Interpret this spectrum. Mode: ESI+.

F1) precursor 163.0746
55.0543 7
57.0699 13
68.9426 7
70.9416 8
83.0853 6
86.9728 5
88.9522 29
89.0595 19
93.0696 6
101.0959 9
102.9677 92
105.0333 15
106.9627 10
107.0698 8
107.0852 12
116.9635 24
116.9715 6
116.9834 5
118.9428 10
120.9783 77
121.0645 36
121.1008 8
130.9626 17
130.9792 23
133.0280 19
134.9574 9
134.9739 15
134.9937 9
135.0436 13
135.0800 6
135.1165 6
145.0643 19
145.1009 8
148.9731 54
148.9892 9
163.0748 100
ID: Best ion formula, uncertain: C10H11O2+. The call may need more than this one scan. Eluted at 1569 s.

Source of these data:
Mass spectrometer: Q Exactive HF
Setting: river, Luxembourg monitoring
Material: river surface water
Method: LC-HRMS Q Exactive HF, positive mode
Extract: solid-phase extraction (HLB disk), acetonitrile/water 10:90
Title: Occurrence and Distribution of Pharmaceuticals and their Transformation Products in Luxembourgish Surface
